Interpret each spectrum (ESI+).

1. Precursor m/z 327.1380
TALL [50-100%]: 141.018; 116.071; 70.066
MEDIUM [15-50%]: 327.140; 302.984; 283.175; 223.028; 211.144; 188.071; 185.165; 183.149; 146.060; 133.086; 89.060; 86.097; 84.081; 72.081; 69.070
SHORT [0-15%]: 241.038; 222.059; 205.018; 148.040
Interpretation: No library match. Ranked ion formulas (unconfirmed): C15H23N2O4S+ (83% of fragment height). By mass alone: 116.071 C5H10NO2+, 89.060 C4H9O2+, 86.097 C5H12N+, 84.081 C5H10N+, 72.081 C4H10N+, 70.066 C4H8N+, 69.070 C5H9+. Retention time: 1.7 min.

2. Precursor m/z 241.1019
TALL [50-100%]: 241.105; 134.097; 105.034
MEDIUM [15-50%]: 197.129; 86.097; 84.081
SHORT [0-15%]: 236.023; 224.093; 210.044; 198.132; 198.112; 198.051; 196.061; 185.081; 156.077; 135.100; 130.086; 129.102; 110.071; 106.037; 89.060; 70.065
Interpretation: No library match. No confident formula. By mass alone: 134.097 C9H12N+, 89.060 C4H9O2+, 86.097 C5H12N+, 84.081 C5H10N+, 70.065 C4H8N+. Retention time: 1.6 min.

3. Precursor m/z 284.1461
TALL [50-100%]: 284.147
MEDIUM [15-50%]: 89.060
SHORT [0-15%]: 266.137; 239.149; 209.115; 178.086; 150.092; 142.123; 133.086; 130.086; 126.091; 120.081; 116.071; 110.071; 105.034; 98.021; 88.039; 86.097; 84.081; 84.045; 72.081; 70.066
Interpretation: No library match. Ranked ion formulas (unconfirmed): C12H23NNaO5+ (95% of fragment height). Precursor loses H2O to 266.137, C2H5NO2 to 209.115. By mass alone: 120.081 C8H10N+, 116.071 C5H10NO2+, 89.060 C4H9O2+, 86.097 C5H12N+, 84.081 C5H10N+, 84.045 C4H6NO+, 72.081 C4H10N+, 70.066 C4H8N+. Retention time: 1.6 min.

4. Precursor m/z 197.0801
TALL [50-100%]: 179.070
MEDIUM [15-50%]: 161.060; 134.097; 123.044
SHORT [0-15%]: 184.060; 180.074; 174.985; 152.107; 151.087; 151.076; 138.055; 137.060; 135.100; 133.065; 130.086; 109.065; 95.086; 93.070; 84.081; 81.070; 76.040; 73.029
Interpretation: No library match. No confident formula. Precursor loses H2O to 179.070, 2 H2O to 161.060, CH2O2 to 151.076, C2H4O2 to 137.060. By mass alone: 134.097 C9H12N+. Retention time: 1.5 min.

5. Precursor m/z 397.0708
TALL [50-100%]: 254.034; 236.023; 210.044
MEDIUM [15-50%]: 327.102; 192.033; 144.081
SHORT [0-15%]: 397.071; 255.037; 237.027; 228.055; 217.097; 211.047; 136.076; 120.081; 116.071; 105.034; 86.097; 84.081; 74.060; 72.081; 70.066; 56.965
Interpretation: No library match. Ranked ion formulas (unconfirmed): C16H17N2O8S+ (92% of fragment height). By mass alone: 144.081 C10H10N+, 86.097 C5H12N+, 84.081 C5H10N+, 70.066 C4H8N+. Retention time: 1.6 min.

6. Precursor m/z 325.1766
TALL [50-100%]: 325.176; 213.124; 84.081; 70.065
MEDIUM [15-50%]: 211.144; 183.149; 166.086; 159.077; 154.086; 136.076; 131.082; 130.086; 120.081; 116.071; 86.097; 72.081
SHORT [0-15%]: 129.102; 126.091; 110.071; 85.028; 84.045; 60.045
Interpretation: Tentative composition C16H25N2O5+. Retention time: 1.5 min.

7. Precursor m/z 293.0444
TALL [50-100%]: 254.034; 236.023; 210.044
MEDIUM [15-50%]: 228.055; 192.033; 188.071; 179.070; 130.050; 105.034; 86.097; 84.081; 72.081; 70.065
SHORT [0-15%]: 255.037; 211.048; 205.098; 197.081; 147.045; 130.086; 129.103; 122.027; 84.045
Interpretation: Probably not a sample metabolite as such: calcium adduct ion, CaC11H13N2O5+. Retention time: 1.6 min.

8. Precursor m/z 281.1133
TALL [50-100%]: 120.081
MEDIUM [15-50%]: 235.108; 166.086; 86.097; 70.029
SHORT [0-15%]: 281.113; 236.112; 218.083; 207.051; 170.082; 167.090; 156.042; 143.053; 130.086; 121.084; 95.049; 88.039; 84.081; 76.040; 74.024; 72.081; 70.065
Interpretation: [M+H]+ of C13H16N2O5; best candidate, uncertain: beta-aspartyl-phenylalanine, NC(CC(=O)NC(Cc1ccccc1)C(=O)O)C(=O)O. Retention time: 1.4 min.
Candidates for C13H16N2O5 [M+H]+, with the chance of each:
  beta-aspartyl-phenylalanine, NC(CC(=O)NC(Cc1ccccc1)C(=O)O)C(=O)O, p=58%
  Asp-Phe, NC(CC(=O)O)C(=O)NC(Cc1ccccc1)C(=O)O, p=5%
  not listed, p=37%

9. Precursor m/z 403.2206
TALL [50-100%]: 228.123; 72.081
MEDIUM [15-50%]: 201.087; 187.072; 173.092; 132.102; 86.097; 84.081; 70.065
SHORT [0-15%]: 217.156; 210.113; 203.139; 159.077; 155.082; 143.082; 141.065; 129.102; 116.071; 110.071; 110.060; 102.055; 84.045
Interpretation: Ion C17H31N4O7+, likely [M+H]+ of C17H30N4O7; structure open. A better scan would help confirm this. Retention time: 1.4 min.

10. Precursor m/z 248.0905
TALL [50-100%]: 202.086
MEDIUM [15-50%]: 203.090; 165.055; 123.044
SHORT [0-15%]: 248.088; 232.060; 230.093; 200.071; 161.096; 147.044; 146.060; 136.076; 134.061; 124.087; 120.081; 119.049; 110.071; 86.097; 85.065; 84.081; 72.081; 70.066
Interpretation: Ion C13H14NO4+, likely [M+H]+ of C13H13NO4; structure open. Retention time: 1.5 min.
Candidates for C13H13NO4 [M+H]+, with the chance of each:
  2-(but-2-ynoylamino)-3-(4-hydroxyphenyl)propanoic acid, CC#CC(=O)NC(Cc1ccc(O)cc1)C(=O)O, p=40%
  not listed, p=60%

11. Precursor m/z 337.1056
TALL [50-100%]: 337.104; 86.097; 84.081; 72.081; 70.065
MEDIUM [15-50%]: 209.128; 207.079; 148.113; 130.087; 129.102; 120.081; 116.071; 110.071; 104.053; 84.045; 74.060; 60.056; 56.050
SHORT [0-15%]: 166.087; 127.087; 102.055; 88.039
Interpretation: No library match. Ranked ion formulas (unconfirmed): C12H21N2O7S+ (96% of fragment height). By mass alone: 130.087 C6H12NO2+, 120.081 C8H10N+, 86.097 C5H12N+, 84.081 C5H10N+, 84.045 C4H6NO+, 74.060 C3H8NO+, 72.081 C4H10N+, 70.065 C4H8N+. Retention time: 1.6 min.

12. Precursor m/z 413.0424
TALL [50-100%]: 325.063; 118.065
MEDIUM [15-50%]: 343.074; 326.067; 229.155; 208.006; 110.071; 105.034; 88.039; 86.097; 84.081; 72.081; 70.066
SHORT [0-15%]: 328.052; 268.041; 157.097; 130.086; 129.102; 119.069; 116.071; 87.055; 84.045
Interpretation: Probably not a sample metabolite as such: iron adduct ion, FeC18H17N2O6+. Retention time: 1.6 min.

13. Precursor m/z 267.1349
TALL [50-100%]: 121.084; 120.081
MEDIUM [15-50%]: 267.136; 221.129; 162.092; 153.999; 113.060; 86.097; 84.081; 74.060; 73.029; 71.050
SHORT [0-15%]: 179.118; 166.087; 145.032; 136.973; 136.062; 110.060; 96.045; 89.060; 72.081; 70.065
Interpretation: [M+H]+ of C13H18N2O4; a weak lead is H-Thr-Phe-OH, CC(O)C(N)C(=O)NC(Cc1ccccc1)C(=O)O or something close to it. Retention time: 1.6 min.
Candidates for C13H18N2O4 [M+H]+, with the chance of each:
  H-Thr-Phe-OH, CC(O)C(N)C(=O)NC(Cc1ccccc1)C(=O)O, p=35%
  not listed, p=65%

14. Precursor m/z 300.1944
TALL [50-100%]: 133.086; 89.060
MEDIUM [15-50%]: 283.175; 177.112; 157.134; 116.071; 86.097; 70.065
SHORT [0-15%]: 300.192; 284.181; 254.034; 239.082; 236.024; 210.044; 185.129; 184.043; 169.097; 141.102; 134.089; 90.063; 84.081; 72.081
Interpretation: Ion C14H26N3O4+, likely [M+H]+ of C14H25N3O4; structure open. Retention time: 1.7 min.
Candidates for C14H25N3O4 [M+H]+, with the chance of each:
  Leu-Ala-Pro, CC(C)CC(N)C(=O)NC(C)C(=O)N1CCCC1C(=O)O, p=8%
  Ala-Ile-Pro, CCC(C)C(NC(=O)C(C)N)C(=O)N1CCCC1C(=O)O, p=5%
  Ile-Ala-Pro, CCC(C)C(N)C(=O)NC(C)C(=O)N1CCCC1C(=O)O, p=4%
  not listed, p=83%

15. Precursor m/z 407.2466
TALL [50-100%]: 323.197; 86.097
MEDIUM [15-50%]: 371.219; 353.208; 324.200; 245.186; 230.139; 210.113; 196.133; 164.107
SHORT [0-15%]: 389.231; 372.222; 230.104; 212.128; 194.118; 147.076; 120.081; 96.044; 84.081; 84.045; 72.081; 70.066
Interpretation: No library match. No confident formula. By mass alone: 147.076 C5H11N2O3+, 120.081 C8H10N+, 86.097 C5H12N+, 84.081 C5H10N+, 84.045 C4H6NO+, 72.081 C4H10N+, 70.066 C4H8N+. Retention time: 1.7 min.

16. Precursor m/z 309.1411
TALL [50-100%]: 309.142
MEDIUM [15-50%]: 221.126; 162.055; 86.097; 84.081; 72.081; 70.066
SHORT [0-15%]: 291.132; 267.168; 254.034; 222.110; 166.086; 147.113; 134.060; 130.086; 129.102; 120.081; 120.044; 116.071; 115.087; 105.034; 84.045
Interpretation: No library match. No confident formula. Precursor loses H2O to 291.132. By mass alone: 147.113 C6H15N2O2+, 120.081 C8H10N+, 116.071 C5H10NO2+, 115.087 C5H11N2O+, 86.097 C5H12N+, 84.081 C5H10N+, 72.081 C4H10N+, 70.066 C4H8N+. Retention time: 1.6 min.

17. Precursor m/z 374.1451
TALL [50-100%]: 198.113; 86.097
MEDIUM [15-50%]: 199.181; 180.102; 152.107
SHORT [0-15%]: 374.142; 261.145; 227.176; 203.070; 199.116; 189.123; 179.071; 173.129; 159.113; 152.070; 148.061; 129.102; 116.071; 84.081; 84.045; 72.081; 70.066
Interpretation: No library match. No confident formula. Precursor loses C6H8O6 to 198.113. By mass alone: 152.107 C9H14NO+, 116.071 C5H10NO2+, 86.097 C5H12N+, 84.081 C5H10N+, 72.081 C4H10N+, 70.066 C4H8N+. Retention time: 1.5 min.

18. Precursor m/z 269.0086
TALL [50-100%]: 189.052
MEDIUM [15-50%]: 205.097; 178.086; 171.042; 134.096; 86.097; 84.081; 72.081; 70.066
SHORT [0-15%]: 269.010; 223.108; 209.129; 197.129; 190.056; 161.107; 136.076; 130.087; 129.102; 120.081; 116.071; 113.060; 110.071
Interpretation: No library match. No confident formula. Precursor loses SO3 to 189.052. Retention time: 1.7 min.

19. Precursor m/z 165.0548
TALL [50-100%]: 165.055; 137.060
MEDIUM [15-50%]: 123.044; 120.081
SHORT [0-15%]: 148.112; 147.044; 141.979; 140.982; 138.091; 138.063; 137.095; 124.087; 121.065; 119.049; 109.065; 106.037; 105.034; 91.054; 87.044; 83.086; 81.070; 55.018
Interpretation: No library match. No confident formula. Precursor loses CO to 137.060, C2H2O to 123.044. By mass alone: 109.065 C7H9O+. Retention time: 1.4 min.

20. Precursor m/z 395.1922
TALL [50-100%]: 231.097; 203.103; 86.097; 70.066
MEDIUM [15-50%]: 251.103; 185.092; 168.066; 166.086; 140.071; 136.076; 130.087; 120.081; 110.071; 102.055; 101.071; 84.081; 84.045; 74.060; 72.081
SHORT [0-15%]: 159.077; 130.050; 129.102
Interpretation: Ion C18H27N4O6+, likely [M+H]+ of C18H26N4O6; structure open. A better scan would help confirm this. Retention time: 1.7 min.

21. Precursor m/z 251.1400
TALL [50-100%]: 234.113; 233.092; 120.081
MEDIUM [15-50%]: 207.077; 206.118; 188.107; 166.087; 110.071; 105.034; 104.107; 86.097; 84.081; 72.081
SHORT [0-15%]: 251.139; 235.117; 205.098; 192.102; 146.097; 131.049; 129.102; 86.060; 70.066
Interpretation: Ion C13H19N2O3+, likely [M+H]+ of C13H18N2O3; structure open. Retention time: 1.5 min.
Candidates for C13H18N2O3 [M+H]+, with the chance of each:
  2-(4-aminobutanoylamino)-3-phenylpropanoic acid, NCCCC(=O)NC(Cc1ccccc1)C(=O)O (in silico), p=11%
  not listed, p=89%

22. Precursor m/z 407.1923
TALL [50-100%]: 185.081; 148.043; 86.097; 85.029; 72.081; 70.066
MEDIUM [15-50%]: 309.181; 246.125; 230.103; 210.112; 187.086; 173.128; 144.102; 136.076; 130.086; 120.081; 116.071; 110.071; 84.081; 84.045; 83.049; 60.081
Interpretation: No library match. Ranked ion formulas (unconfirmed): C19H27N4O6+ (94% of fragment height). By mass alone: 116.071 C5H10NO2+, 86.097 C5H12N+, 85.029 C4H5O2+, 84.081 C5H10N+, 84.045 C4H6NO+, 83.049 C5H7O+, 72.081 C4H10N+, 70.066 C4H8N+. Retention time: 1.5 min.

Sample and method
Source: Mus musculus
Mass spectrometer: QExactive
This injection: time: 1 week; material: feces; strain: DBA/2J
Title: Mouse Paroxetine administration
